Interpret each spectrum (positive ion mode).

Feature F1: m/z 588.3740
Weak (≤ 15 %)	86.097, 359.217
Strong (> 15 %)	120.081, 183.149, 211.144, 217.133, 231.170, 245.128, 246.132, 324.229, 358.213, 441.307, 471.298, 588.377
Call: [M+H]+ of C31H49N5O6; a weak lead is CCC(C)C(NC(=O)C1CCCN1C(=O)C(N)Cc1ccccc1)C(=O)NC(CC(C)C)C(=O)NC(C(=O)O)C(C)C or something close to it. Observed at 4.6 min.
Candidates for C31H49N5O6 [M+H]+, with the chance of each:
CCC(C)C(NC(=O)C(NC(=O)C1CCCN1C(=O)C(N)Cc1ccccc1)C(C)CC)C(=O)NC(C(=O)O)C(C)C (0.15)
CCC(C)C(NC(=O)C1CCCN1C(=O)C(N)Cc1ccccc1)C(=O)NC(CC(C)C)C(=O)NC(C(=O)O)C(C)C (0.04)
not listed (0.81)
Annotated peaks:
86.097: C5H12N+
120.081: C8H10N+
183.149: C10H19N2O+
211.144: C11H19N2O2+
217.133: C13H17N2O+
231.170: C11H23N2O3+
245.128: C14H17N2O2+
324.229: C17H30N3O3+
358.213: C20H28N3O3+
441.307: C22H41N4O5+
588.377: C31H50N5O6+ precursor

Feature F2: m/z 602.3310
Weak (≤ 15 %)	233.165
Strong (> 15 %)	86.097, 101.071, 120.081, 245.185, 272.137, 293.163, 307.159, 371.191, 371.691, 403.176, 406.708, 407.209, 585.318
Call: Low-mass fragments fit 120.081 C8H10N+, 101.071 C4H9N2O+, 86.097 C5H12N+. Observed at 4.7 min.

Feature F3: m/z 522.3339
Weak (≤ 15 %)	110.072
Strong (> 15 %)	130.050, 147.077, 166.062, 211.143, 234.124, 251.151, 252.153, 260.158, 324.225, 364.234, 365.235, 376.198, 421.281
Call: Low-mass fragments fit 147.077 C5H11N2O3+, 130.050 C5H8NO3+. Observed at 4.7 min.

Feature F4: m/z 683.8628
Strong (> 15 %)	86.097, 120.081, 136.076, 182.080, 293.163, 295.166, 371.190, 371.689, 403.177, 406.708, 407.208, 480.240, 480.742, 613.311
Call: Low-mass fragments fit 136.076 C8H10NO+, 120.081 C8H10N+. Observed at 4.8 min.

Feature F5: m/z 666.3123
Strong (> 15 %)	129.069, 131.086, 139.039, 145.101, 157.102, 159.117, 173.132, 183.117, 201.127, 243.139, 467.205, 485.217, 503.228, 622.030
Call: [M+H]+ of C33H47NO13; best candidate, uncertain: Natamycin, CC1CC=CC=CC=CC=CC(OC2OC(C)C(O)C(N)C2O)CC2OC(O)(CC(O)CC3OC3C=CC(=O)O1)CC(O)C2C(=O)O. Observed at 4.8 min.
Candidates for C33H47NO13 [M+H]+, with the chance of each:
Natamycin, CC1CC=CC=CC=CC=CC(OC2OC(C)C(O)C(N)C2O)CC2OC(O)(CC(O)CC3OC3C=CC(=O)O1)CC(O)C2C(=O)O (0.52)
CC1CC=CC=CC=CC=CC(OC2OC(C)C(O)C(N)C2O)CC(O)C(C(=O)O)C(O)CC(=O)CC(O)CC2OC2C=CC(=O)O1 (0.23)
CC1CC=CC=CC=CC=CC(OC2OC(C)C(N)C(O)C2O)CC2OC(O)(CC(O)CC3OC3C=CC(=O)O1)CC(O)C2C(=O)O (0.13)
not listed (0.12)
Annotated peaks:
129.069: C10H9+
131.086: C10H11+
139.039: C7H7O3+
145.101: C11H13+
157.102: C12H13+
159.117: C12H15+
173.132: C13H17+
183.117: C14H15+
201.127: C14H17O+
243.139: C16H19O2+
485.217: C27H33O8+
503.228: C27H35O9+

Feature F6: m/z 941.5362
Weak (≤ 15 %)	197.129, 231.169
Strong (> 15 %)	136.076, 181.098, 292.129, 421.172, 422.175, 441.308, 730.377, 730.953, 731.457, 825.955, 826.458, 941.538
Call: Low-mass fragments fit 136.076 C8H10NO+. Observed at 4.9 min.

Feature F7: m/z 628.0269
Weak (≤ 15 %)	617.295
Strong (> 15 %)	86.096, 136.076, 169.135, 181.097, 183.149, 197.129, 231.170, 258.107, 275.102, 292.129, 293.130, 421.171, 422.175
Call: Low-mass fragments fit 136.076 C8H10NO+, 86.096 C5H12N+. Observed at 4.9 min.

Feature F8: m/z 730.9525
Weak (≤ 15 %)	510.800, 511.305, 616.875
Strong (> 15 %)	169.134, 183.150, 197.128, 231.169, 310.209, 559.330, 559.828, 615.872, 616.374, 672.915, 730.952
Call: Low-mass fragments fit 169.134 C9H17N2O+. Observed at 4.9 min.

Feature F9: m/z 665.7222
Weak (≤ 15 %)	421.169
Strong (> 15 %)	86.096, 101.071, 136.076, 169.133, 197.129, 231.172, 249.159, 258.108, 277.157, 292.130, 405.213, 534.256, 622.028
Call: Low-mass fragments fit 136.076 C8H10NO+, 101.071 C4H9N2O+, 86.096 C5H12N+. Observed at 4.9 min.

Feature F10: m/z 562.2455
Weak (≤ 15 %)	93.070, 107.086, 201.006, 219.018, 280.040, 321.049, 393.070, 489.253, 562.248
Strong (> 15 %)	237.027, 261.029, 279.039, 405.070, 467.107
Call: Low-mass fragments fit 107.086 C8H11+, 93.070 C7H9+. Observed at 5.0 min.

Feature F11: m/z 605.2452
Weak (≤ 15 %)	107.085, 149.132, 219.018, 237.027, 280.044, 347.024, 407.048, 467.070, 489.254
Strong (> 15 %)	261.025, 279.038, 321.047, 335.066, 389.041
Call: Low-mass fragments fit 149.132 C11H17+, 107.085 C8H11+. Observed at 5.0 min.

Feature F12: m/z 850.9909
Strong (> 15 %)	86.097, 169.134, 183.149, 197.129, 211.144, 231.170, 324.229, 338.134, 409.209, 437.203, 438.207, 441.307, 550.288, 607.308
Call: Low-mass fragments fit 169.134 C9H17N2O+, 86.097 C5H12N+. Observed at 5.1 min.

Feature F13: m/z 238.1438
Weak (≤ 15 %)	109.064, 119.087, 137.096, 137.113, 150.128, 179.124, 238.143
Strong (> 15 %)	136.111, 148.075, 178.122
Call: Ion C13H20NO3+, likely [M+H]+ of C13H19NO3; structure open. Observed at 5.4 min.
Annotated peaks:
109.064: C7H9O+
137.096: C9H13O+
148.075: C9H10NO+ loss of C4H10O2
150.128: C10H16N+ loss of C3H4O3
178.122: C11H16NO+ loss of C2H4O2
238.143: C13H20NO3+ precursor

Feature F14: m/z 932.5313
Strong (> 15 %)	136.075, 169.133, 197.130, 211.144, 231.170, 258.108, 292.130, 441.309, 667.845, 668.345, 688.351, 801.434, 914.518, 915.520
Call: Losses from the precursor: H2O to 914.518. Observed at 5.5 min.

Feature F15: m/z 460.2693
Weak (≤ 15 %)	107.084, 120.089, 129.055, 281.138
Strong (> 15 %)	119.086, 135.080
Call: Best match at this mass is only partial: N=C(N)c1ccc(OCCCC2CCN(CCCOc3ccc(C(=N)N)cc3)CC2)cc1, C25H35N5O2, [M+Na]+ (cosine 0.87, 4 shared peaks). Low-mass fragments fit 129.055 C6H9O3+, 119.086 C9H11+. Observed at 6.3 min.

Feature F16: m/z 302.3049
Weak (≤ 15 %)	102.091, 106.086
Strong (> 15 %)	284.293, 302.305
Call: The ion is C18H40NO2+. Observed at 6.4 min.

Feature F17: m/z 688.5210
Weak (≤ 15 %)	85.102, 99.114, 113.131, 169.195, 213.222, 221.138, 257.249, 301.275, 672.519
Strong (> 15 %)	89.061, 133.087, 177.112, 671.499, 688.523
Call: Ion C34H74NO12+, likely [M+NH4]+ of C34H70O12; structure open. Observed at 7.8 min.
Candidates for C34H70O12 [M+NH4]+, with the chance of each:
CCCCCCCCCCCCOCCOCCOCCOCCOCCOCCOCCOCCOCCOCCOCCO (0.48)
not listed (0.52)
Annotated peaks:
85.102: C6H13+
113.131: C8H17+
133.087: C6H13O3+
169.195: C12H25+
177.112: C8H17O4+
213.222: C14H29O+
221.138: C10H21O5+
301.275: C18H37O3+
688.523: C34H74NO12+ precursor

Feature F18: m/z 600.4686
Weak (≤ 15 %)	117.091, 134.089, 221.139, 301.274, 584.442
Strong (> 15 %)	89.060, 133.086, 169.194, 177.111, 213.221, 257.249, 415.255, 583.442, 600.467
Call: [M+NH4]+ of C30H62O10; a weak lead is Polidocanol, CCCCCCCCCCCCOCCOCCOCCOCCOCCOCCOCCOCCOCCO or something close to it. Observed at 7.8 min.
Candidates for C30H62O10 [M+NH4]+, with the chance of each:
Polidocanol, CCCCCCCCCCCCOCCOCCOCCOCCOCCOCCOCCOCCOCCO (0.58)
not listed (0.42)
Annotated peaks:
89.060: C4H9O2+
117.091: C6H13O2+
133.086: C6H13O3+
169.194: C12H25+
213.221: C14H29O+
221.139: C10H21O5+
257.249: C16H33O2+
301.274: C18H37O3+
415.255: C18H39O10+
583.442: C30H63O10+ loss of NH3
600.467: C30H66NO10+ precursor

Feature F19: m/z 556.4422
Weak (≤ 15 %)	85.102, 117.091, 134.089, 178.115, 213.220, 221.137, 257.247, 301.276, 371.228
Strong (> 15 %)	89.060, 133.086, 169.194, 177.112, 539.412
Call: [M+NH4]+ of C28H58O9; a weak lead is Octaethylene glycol monododecyl ether, CCCCCCCCCCCCOCCOCCOCCOCCOCCOCCOCCOCCO or something close to it. Observed at 7.9 min.
Candidates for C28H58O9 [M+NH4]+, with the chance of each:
Octaethylene glycol monododecyl ether, CCCCCCCCCCCCOCCOCCOCCOCCOCCOCCOCCOCCO (0.56)
not listed (0.44)
Annotated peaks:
85.102: C6H13+
89.060: C4H9O2+
117.091: C6H13O2+
133.086: C6H13O3+
169.194: C12H25+
177.112: C8H17O4+
257.247: C16H33O2+
371.228: C16H35O9+

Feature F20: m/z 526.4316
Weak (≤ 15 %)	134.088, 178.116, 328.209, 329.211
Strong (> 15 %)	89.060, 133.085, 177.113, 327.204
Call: Ion C27H60NO8+, likely [M+NH4]+ of C27H56O8; structure open. Likely class: Organooxygen compounds. This scan alone may not settle the call. Observed at 8.1 min.
Candidates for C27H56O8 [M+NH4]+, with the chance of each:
CCCCCCCCCCCCCOCCOCCOCCOCCOCCOCCOCCO (0.13)
CC(C)CCCCCCCCCCOCCOCCOCCOCCOCCOCCOCCO (0.11)
not listed (0.76)

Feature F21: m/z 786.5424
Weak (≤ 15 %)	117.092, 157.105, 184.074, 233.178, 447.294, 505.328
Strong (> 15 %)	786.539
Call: Probably PC O-36:6, C44H78NO7P, as [M+Na]+. This ion alone may not settle the call. Observed at 10.1 min.
Annotated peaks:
117.092: C6H13O2+
233.178: C15H23NO+•
786.539: C44H78NNaO7P+ precursor

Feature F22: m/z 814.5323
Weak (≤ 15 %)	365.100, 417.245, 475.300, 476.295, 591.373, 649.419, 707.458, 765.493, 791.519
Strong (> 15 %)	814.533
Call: Tentative composition C45H78NNaO8P+. This ion alone may not settle the call. Observed at 10.6 min.

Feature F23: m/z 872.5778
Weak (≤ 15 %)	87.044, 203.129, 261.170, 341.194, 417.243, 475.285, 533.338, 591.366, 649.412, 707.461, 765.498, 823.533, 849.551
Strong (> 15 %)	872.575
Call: Tentative composition C50H83NO9P+. This scan alone may not settle the call. Observed at 10.9 min.
Annotated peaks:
87.044: C4H7O2+
261.170: C13H25O5+
341.194: C18H29O6+
417.243: C28H33O3+
475.285: C31H39O4+
533.338: C31H50O5P+
872.575: C50H83NO9P+ precursor

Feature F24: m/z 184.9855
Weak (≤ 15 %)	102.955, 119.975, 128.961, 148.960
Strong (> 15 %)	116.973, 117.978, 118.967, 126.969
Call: Likely inorganic or metal-containing ion. Observed at 11.5 min.

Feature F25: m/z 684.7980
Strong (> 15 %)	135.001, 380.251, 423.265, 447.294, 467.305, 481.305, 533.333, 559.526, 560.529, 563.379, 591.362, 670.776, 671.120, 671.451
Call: Likely inorganic or metal-containing ion. This scan alone may not settle the call. Observed at 12.0 min.

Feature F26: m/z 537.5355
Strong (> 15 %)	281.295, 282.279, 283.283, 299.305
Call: [M+H]+ of C34H68N2O2; a weak lead is N-[2-(hexadecanoylamino)ethyl]hexadecanamide, CCCCCCCCCCCCCCCC(=O)NCCNC(=O)CCCCCCCCCCCCCCC or something close to it. Likely class: Fatty Acyls. Observed at 12.0 min.
Candidates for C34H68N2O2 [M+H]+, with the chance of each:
N-[2-(hexadecanoylamino)ethyl]hexadecanamide, CCCCCCCCCCCCCCCC(=O)NCCNC(=O)CCCCCCCCCCCCCCC (0.68)
not listed (0.32)
Annotated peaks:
281.295: C18H37N2+
282.279: C18H36NO+
299.305: C18H39N2O+

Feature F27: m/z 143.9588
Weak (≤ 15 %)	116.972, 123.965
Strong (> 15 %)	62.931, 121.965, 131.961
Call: Likely inorganic or metal-containing ion. Observed at 12.0 min.

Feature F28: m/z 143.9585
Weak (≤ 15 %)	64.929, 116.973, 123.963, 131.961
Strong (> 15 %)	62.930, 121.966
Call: Likely inorganic or metal-containing ion. Observed at 12.5 min.

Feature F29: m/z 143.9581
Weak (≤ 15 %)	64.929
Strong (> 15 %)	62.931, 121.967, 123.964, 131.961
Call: Likely inorganic or metal-containing ion. Observed at 13.1 min.

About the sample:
Source given for the study: food metagenome
MS platform: maXis
Study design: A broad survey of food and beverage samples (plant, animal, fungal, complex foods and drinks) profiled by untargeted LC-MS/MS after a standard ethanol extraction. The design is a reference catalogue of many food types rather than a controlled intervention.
Setting: solid material, frozen
Method: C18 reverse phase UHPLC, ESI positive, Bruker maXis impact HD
Material: Cream_cheeses_flavored
Extract: ethanol-water (19:1)
Dataset: GFOP - Food - Beverage - Data set 1
